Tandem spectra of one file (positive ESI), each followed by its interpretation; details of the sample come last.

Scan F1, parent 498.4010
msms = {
    100.112: 18,
    182.153: 3,
    209.165: 19,
    210.149: (17, "C12H20NO2+"),
    226.191: 7,
    336.227: 7,
    435.333: (22, "C23H47O7+ loss of C2H9NO"),
    436.340: 4,
    453.343: (100, "C23H49O8+ loss of C2H7N"),
    454.346: 14
}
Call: Tentative composition C25H56NO8+. The call may need more than this one scan. Confidence 0.56. tR 179 s.
Possible structures for C25H52O8 [M+NH4]+ (probability): CCCCCCCCCCCOCCOCCOCCOCCOCCOCCOCCO: 0.35 | other: 0.65

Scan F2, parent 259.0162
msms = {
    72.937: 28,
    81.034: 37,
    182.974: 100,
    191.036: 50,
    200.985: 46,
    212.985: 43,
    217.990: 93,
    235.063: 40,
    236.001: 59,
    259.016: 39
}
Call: Reads as inorganic or metal-containing ion. Confidence 0.80. tR 180 s.

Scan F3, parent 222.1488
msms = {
    98.975: 25,
    116.986: 12,
    139.963: 5,
    158.013: 4,
    176.981: 13,
    182.107: 8,
    190.123: (86, "C12H16NO+ loss of CH4O"),
    191.126: 9,
    199.996: 17,
    222.149: (100, "precursor")
}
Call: Tentative composition C13H20NO2+. A better scan would help confirm this. Confidence 0.82. tR 180 s.

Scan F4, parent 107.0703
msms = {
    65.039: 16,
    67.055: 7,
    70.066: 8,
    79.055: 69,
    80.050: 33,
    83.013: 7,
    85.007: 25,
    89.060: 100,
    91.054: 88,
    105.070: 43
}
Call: Likely Diethylene glycol, OCCOCCO (C4H10O3, [M+H]+). Much of the strong signal is not assigned to this ion. tR 181 s.

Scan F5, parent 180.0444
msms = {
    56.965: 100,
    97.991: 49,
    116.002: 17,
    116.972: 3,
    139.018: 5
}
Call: Reads as calcium adduct ion (CaC6H10N3O+). Confidence 0.94. tR 182 s.

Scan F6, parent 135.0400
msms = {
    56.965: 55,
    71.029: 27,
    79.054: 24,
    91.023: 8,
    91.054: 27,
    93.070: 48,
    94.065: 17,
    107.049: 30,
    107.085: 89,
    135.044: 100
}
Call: By mass alone: 79.054 C6H7+. tR 184 s.

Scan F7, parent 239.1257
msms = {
    67.054: (2, "C5H7+"),
    79.054: (3, "C6H7+"),
    89.060: (17, "C4H9O2+"),
    99.044: (4, "C5H7O2+"),
    133.086: (8, "C6H13O3+"),
    134.097: 9,
    136.904: 3,
    216.915: 4,
    221.116: 4,
    239.125: (100, "precursor")
}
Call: Tentative composition C11H20NaO4+. Confidence 0.62. tR 188 s.
Possible structures for C11H20O4 [M+Na]+ (probability): Undecanedioic acid, O=C(O)CCCCCCCCCC(=O)O: 0.33 | other: 0.67

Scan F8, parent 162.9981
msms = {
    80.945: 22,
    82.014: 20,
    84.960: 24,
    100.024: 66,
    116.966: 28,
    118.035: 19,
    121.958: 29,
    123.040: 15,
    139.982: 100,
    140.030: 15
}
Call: Reads as inorganic or metal-containing ion. A better scan would help confirm this. Confidence 0.78. tR 189 s.

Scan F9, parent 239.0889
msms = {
    84.960: 3,
    89.060: (15, "C4H9O2+"),
    95.085: (3, "C7H11+"),
    133.086: (2, "C6H13O3+"),
    134.097: 6,
    135.117: 2,
    136.063: 2,
    136.904: 2,
    221.116: 2,
    239.089: (100, "precursor")
}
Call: Tentative composition C10H16NaO5+. The call may need more than this one scan. Confidence 0.68. tR 192 s.

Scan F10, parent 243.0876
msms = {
    73.029: (5, "C3H5O2+"),
    102.068: 5,
    107.049: (3, "C7H7O+"),
    123.044: (9, "C7H7O2+"),
    133.065: (16, "C9H9O+"),
    172.087: (15, "C10H10N3+ loss of C2HNO2"),
    198.064: 4,
    200.082: (5, "C11H10N3O+ loss of HNCO"),
    216.077: (6, "C11H10N3O2+ loss of HCN"),
    243.088: (100, "precursor")
}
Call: Likely lumichrome, Cc1cc2nc3[nH]c(=O)[nH]c(=O)c3nc2cc1C (C12H10N4O2, [M+H]+). Likely class: Pteridines and derivatives. Confidence 0.85. tR 194 s.
Possible structures for C12H10N4O2 [M+H]+ (probability): lumichrome, Cc1cc2nc3[nH]c(=O)[nH]c(=O)c3nc2cc1C: 0.85 | other: 0.15

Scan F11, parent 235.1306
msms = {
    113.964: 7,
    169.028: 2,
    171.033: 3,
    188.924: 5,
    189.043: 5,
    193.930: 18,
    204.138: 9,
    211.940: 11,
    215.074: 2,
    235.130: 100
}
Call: Unassigned. tR 195 s.

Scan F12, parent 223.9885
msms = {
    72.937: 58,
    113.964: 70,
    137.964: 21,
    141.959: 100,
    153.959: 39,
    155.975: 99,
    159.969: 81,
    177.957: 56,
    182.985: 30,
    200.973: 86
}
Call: Reads as inorganic or metal-containing ion. Confidence 0.80. tR 196 s.

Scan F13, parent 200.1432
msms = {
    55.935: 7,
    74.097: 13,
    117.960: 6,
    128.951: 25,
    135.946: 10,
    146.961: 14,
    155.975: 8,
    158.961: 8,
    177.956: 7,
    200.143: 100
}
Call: Reads as inorganic or metal-containing ion. Confidence 0.80. tR 197 s.

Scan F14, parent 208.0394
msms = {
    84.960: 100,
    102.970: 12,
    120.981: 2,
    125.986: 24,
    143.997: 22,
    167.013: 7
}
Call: Reads as calcium adduct ion (CaC7H10N3O2+). Confidence 0.80. tR 200 s.

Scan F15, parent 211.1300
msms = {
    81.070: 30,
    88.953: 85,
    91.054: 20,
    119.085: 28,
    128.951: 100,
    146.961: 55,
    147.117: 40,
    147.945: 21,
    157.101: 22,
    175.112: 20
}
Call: Tentative composition C12H19O3+. Much of the strong signal is not assigned to this ion. tR 200 s.

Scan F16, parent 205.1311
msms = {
    113.964: 21,
    116.053: 7,
    131.974: 6,
    140.982: 4,
    141.979: 12,
    147.081: 3,
    154.990: 3,
    178.120: (71, "C9H17NNaO+ loss of HCN"),
    187.148: 4,
    205.132: (100, "precursor")
}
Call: Tentative composition C10H18N2NaO+. Confidence 0.57. tR 203 s.

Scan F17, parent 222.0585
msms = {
    56.965: 8,
    98.975: 22,
    116.986: 19,
    157.974: 7,
    158.013: 13,
    174.985: 7,
    176.981: 17,
    199.997: 22,
    204.048: (100, "C11H10NOS+ loss of H2O"),
    222.058: (50, "precursor")
}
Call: Composition C11H12NO2S+; not identified further. A better scan would help confirm this. Confidence 0.95. tR 206 s.
Possible structures for C11H11NO2S [M+H]+ (probability): 4-(1,3-benzothiazol-2-yl)butanoic acid, O=C(O)CCCc1nc2ccccc2s1: 0.23 | other: 0.77

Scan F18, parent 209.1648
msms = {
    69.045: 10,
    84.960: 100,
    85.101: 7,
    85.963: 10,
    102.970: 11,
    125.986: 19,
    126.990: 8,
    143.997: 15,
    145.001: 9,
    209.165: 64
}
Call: Tentative composition C12H21N2O+. Much of the strong signal is not assigned to this ion. tR 209 s.

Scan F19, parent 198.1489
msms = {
    56.965: 31,
    74.097: (27, "C4H12N+"),
    74.931: 53,
    91.054: (96, "C7H7+"),
    97.991: 32,
    115.964: 100,
    121.101: (49, "C9H13+ loss of C2H7NO2"),
    125.002: 38,
    135.117: (33, "C10H15+ loss of CH5NO2"),
    152.143: (27, "C10H18N+ loss of CH2O2")
}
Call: C11H20NO2+; most likely C11H19NO2 as [M+H]+. No structure assigned. Confidence 0.76. tR 212 s.

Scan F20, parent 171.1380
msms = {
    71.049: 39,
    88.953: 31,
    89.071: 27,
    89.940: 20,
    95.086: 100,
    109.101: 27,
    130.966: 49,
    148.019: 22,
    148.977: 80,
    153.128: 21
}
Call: A weak lead: FA 10:1, C10H18O2, [M+H]+. Much of the strong signal is not assigned to this ion. tR 226 s.

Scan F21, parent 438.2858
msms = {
    87.044: 2,
    89.060: 4,
    133.086: 2,
    246.221: 2,
    274.216: (62, "C18H28NO+"),
    275.220: 7,
    292.226: 6,
    438.285: (100, "precursor")
}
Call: Tentative composition C24H40NO6+. Confidence 0.57. tR 231 s.

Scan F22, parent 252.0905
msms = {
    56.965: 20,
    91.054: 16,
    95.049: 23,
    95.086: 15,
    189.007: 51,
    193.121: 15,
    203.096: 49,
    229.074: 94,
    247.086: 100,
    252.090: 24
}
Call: By mass alone: 95.086 C7H11+, 95.049 C6H7O+, 91.054 C7H7+. Possible markers: 91.054 (benzyl or tropylium). tR 239 s.

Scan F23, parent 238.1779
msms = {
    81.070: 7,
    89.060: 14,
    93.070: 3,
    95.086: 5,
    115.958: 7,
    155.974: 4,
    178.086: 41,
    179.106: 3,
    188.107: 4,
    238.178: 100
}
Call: Composition C12H25NNaO2+; not identified further. Another ion of the same compound would help confirm this. tR 241 s.

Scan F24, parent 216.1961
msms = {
    69.070: (23, "C5H9+"),
    83.086: (31, "C6H11+"),
    92.900: 20,
    97.101: (25, "C7H13+"),
    133.927: 74,
    151.938: 100,
    163.148: (48, "C12H19+ loss of 2 H2O + NH3"),
    174.954: 34,
    181.159: (25, "C12H21O+ loss of H2O + NH3"),
    198.185: (19, "C12H24NO+ loss of H2O")
}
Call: Composition C12H26NO2+; not identified further. Confidence 1.00. tR 241 s.

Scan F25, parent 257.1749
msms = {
    81.070: (26, "C6H9+"),
    95.086: (53, "C7H11+"),
    109.101: (29, "C8H13+"),
    119.086: (35, "C9H11+"),
    137.097: (29, "C9H13O+"),
    175.148: (72, "C13H19+ loss of CH6O4"),
    193.159: (32, "C13H21O+ loss of CH2O2 + H2O"),
    221.154: (27, "C14H21O2+ loss of 2 H2O"),
    240.196: 67,
    257.174: (100, "precursor")
}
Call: A weak lead: FA 14:2;O2, C14H24O4, [M+H]+. Confidence 0.67. tR 245 s.

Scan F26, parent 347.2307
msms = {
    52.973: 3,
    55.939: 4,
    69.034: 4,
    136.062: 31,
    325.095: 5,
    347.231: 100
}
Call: By mass alone: 136.062 C5H6N5+, 69.034 C4H5O+. Possible markers: 136.062 (protonated adenine). tR 247 s.

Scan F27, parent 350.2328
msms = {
    138.022: 3,
    278.022: 2,
    286.180: (3, "C18H24NO2+ loss of C2H8O2"),
    287.080: 2,
    290.212: (9, "C18H28NO2+ loss of C2H4O2"),
    290.794: 2,
    318.206: (36, "C19H28NO3+ loss of CH4O"),
    319.209: 2,
    332.222: (2, "C20H30NO3+ loss of H2O"),
    350.234: (100, "precursor")
}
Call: C20H32NO4+; most likely C20H31NO4 as [M+H]+. No structure assigned. Confidence 0.83. tR 247 s.

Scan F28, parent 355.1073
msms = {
    135.117: (18, "C10H15+"),
    163.112: (25, "C11H15O+"),
    227.128: (48, "C12H19O4+"),
    243.088: (15, "C12H11N4O2+"),
    244.095: (16, "C12H12N4O2+•"),
    257.104: (16, "C13H13N4O2+ loss of CH6O3S"),
    259.119: (81, "C13H15N4O2+ loss of CH4O3S"),
    290.077: (16, "C13H12N3O5+ loss of CH7NS"),
    305.070: (100, "C13H13N4O3S+ loss of CH6O2"),
    308.901: 17
}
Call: C14H19N4O5S+; most likely C14H18N4O5S as [M+H]+. No structure assigned. A better scan would help confirm this. Confidence 0.88. tR 247 s.

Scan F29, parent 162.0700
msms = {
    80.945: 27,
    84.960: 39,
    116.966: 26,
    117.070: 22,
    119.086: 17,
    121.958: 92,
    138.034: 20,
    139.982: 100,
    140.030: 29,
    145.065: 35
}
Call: Unassigned. tR 249 s.

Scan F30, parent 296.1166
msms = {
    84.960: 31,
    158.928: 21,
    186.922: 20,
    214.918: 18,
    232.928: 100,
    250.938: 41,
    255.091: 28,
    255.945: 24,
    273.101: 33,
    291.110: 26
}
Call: Not annotated. tR 249 s.

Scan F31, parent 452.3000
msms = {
    66.950: 3,
    89.060: 5,
    156.085: 3,
    249.052: 3,
    288.231: (54, "C19H30NO+"),
    306.242: 14,
    350.010: 4,
    374.168: 4,
    430.881: 5,
    452.301: (100, "precursor")
}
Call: Tentative composition C25H42NO6+. A better scan would help confirm this. Confidence 0.86. tR 251 s.

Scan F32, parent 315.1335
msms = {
    67.055: (6, "C5H7+"),
    81.070: (7, "C6H9+"),
    84.960: 4,
    212.201: 73,
    213.103: (6, "C13H13N2O+"),
    227.118: (17, "C14H15N2O+ loss of C3H4O3"),
    241.097: (40, "C14H13N2O2+ loss of C3H6O2"),
    255.113: (100, "C15H15N2O2+ loss of C2H4O2"),
    283.107: (74, "C16H15N2O3+ loss of CH4O"),
    308.701: 4
}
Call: C17H19N2O4+; most likely C17H18N2O4 as [M+H]+. No structure assigned. Confidence 0.79. tR 251 s.

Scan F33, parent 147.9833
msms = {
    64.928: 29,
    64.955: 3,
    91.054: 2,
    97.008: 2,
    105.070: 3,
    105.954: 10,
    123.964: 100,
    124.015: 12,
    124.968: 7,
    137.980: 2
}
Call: Reads as inorganic or metal-containing ion. Confidence 0.80. tR 257 s.

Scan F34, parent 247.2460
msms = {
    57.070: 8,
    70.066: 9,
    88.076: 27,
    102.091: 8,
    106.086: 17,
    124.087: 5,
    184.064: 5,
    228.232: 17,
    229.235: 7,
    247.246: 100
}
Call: Tentative composition C14H32NO2+. What was isolated is the M+1 isotope of that ion. Confidence 0.63. tR 257 s.

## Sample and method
Species: Mus musculus
Mass spectrometer: Q Exactive
Material: serum
Health: healthy
Extract: methanol-water (4:1)
Method: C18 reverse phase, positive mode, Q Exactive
Strain: C57BL/6N
Treatment: control (no sleep deprivation)
Data set: ONR Primary - plasma
Keywords: sleep, GNPS, plasma, metabolomics
